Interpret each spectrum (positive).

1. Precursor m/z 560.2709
top (50-100%): 70.066 [C4H8N+]; 245.113 [C10H17N2O5+] | high (20-50%): 120.081 [C8H10N+]; 141.102 [C7H13N2O+]; 169.097 [C8H13N2O2+] | mid (5-20%): 86.097 [C5H12N+]; 217.134 [C13H17N2O+]; 316.165 [C17H22N3O3+]; 392.182 [C19H26N3O6+] | low (0-5%): 72.081; 148.061; 203.102; 298.154; 300.155; 560.270 [C27H38N5O8+ (precursor)]
ID: [M+H]+ of C27H37N5O8; probably CC(N)C(=O)N1CCCC1C(=O)NC(Cc1ccccc1)C(=O)N1CCCC1C(=O)NC(CCC(=O)O)C(=O)O or a near isomer. Class: Polypeptides. tR 4.8 min.
Ranked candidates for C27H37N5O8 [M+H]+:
- CC(N)C(=O)N1CCCC1C(=O)NC(Cc1ccccc1)C(=O)N1CCCC1C(=O)NC(CCC(=O)O)C(=O)O, p=0.77
- not listed, p=0.23

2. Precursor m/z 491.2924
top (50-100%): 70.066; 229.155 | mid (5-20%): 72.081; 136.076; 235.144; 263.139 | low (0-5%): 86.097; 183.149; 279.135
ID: Formula candidates: C30H39N2O4+, score 0.23. By mass alone: 136.076 C8H10NO+, 72.081 C4H10N+, 70.066 C4H8N+. Commonly read as 70.066 (proline immonium), though other structures fit. tR 4.8 min.

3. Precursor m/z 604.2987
top (50-100%): 70.066 [C4H8N+] | high (20-50%): 72.081 [C4H10N+]; 116.071 [C5H10NO2+]; 136.076 [C8H10NO+]; 169.134 [C9H17N2O+]; 197.129 [C10H17N2O2+]; 227.103 [C10H15N2O4+]; 233.129 [C13H17N2O2+]; 261.124 [C14H17N2O3+] | mid (5-20%): 86.097 [C5H12N+]; 326.172 [C15H24N3O5+]; 360.192 [C19H26N3O4+]; 489.238 | low (0-5%): 55.055; 84.044; 98.060; 120.081; 126.055; 181.098; 201.123 [C9H17N2O3+]; 209.093; 229.118 [C10H17N2O4+]; 245.113; 342.180; 441.235; 461.239; 604.300 [C29H42N5O9+ (precursor)]
ID: [M+H]+ of C29H41N5O9; a weak lead is beta-casochemotide-1, CC(C)C(NC(=O)C1CCCN1C(=O)C(N)Cc1ccc(O)cc1)C(=O)NC(CCC(=O)O)C(=O)N1CCCC1C(=O)O or something close to it. Class: Polypeptides. tR 4.7 min.
Ranked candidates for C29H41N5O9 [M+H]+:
- beta-casochemotide-1, CC(C)C(NC(=O)C1CCCN1C(=O)C(N)Cc1ccc(O)cc1)C(=O)NC(CCC(=O)O)C(=O)N1CCCC1C(=O)O, p=0.50
- not listed, p=0.50

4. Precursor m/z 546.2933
top (50-100%): 70.066 [C4H8N+]; 233.129 [C13H17N2O2+]; 261.124 [C14H17N2O3+] | high (20-50%): 116.071 [C5H10NO2+]; 376.187 [C19H26N3O5+] | mid (5-20%): 72.081 [C4H10N+]; 136.076 [C8H10NO+]; 143.118 [C7H15N2O+]; 171.113 [C8H15N2O2+]; 268.166 [C13H22N3O3+]; 279.134 [C14H19N2O4+] | low (0-5%): 86.097; 115.087; 183.149
ID: [M+H]+ of C27H39N5O7; a weak lead is CC(N)C(=O)NC(C(=O)N1CCCC1C(=O)NC(Cc1ccc(O)cc1)C(=O)N1CCCC1C(=O)O)C(C)C or something close to it. Class: Polypeptides. tR 4.8 min.
Ranked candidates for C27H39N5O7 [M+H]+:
- CC(N)C(=O)NC(C(=O)N1CCCC1C(=O)NC(Cc1ccc(O)cc1)C(=O)N1CCCC1C(=O)O)C(C)C, p=0.58
- not listed, p=0.42

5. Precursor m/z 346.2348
top (50-100%): 86.097 [C5H12N+]; 187.144 [C9H19N2O2+] | high (20-50%): 142.123 [C8H16NO+]; 215.139 [C10H19N2O3+]; 233.150 [C10H21N2O4+] | mid (5-20%): 70.066 [C4H8N+]; 72.081 [C4H10N+]; 74.060 [C3H8NO+]; 132.102 [C6H14NO2+]; 152.107 [C9H14NO+]; 169.134 [C9H17N2O+]; 187.108 [C8H15N2O3+]; 197.128 [C10H17N2O2+]; 328.223 [C16H30N3O4+] | low (0-5%): 56.050; 69.070; 84.045; 84.081; 101.071; 125.107; 201.124 [C9H17N2O3+]; 215.103; 346.232 [C16H32N3O5+ (precursor)]
ID: [M+H]+ of C16H31N3O5; a weak lead is Thr-Leu-Ile, CCC(C)C(NC(=O)C(CC(C)C)NC(=O)C(N)C(C)O)C(=O)O or something close to it. Class: Polypeptides. tR 4.7 min.
Ranked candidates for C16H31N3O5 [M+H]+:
- Thr-Ile-Ile, CCC(C)C(NC(=O)C(NC(=O)C(N)C(C)O)C(C)CC)C(=O)O, p=0.13
- Thr-Ile-Leu, CCC(C)C(NC(=O)C(N)C(C)O)C(=O)NC(CC(C)C)C(=O)O, p=0.07
- Thr-Leu-Ile, CCC(C)C(NC(=O)C(CC(C)C)NC(=O)C(N)C(C)O)C(=O)O, p=0.05
- not listed, p=0.75

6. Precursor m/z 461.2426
top (50-100%): 70.065 [C4H8N+]; 110.071 [C5H8N3+]; 229.155 [C11H21N2O3+]; 230.158 [C12H24NOS+] | high (20-50%): 71.069; 157.097 [C7H13N2O2+]; 223.156 [C11H19N4O+]; 251.151 [C12H19N4O2+]; 252.154 [C13H22N3S+] | mid (5-20%): 86.097 [C5H12N+]; 111.075; 158.101; 178.134 [C10H16N3+]; 179.138; 205.101; 206.104; 224.159 | low (0-5%): 74.060; 101.071 [C4H9N2O+]; 111.068; 138.066; 183.149 [C10H19N2O+]; 184.153; 206.129; 233.096; 234.098
ID: Tentative composition C20H37N4O6S+. Class: Carboxylic acids and derivatives. This scan alone may not settle the call. tR 4.8 min.

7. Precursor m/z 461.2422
top (50-100%): 70.066 [C4H8N+]; 110.071 [C5H8N3+]; 229.155 [C11H21N2O3+] | high (20-50%): 157.097 [C7H13N2O2+]; 223.156 [C11H19N4O+]; 251.151 [C12H19N4O2+] | mid (5-20%): 86.097 [C5H12N+]; 178.134 [C10H16N3+]; 183.149 [C10H19N2O+]; 205.101 | low (0-5%): 72.081; 74.060; 101.071; 138.066 [C6H8N3O+]; 206.129; 211.144; 233.095
ID: Composition C20H37N4O6S+; not identified further. Class: Carboxylic acids and derivatives. This scan alone may not settle the call. tR 4.7 min.

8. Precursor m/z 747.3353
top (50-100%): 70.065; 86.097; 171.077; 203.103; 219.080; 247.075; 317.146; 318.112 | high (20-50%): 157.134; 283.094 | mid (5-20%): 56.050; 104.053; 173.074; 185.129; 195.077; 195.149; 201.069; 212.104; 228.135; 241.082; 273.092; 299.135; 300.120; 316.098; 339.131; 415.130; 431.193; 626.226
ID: Formula candidates: C37H51N2O14+, score 0.19. By mass alone: 171.077 C7H11N2O3+, 157.134 C8H17N2O+, 86.097 C5H12N+, 70.065 C4H8N+, 56.050 C3H6N+. Commonly read as 86.097 (leucine or isoleucine immonium), 70.065 (proline immonium), though other structures fit. tR 4.7 min.

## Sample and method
MS platform: Q Exactive
Extract: C18 SPE, methanol-water (1:1)
Medium: PSB
Method: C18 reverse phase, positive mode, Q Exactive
Run type: medium control
Treatment: no food extract (control)
Time: 0 h
Dataset: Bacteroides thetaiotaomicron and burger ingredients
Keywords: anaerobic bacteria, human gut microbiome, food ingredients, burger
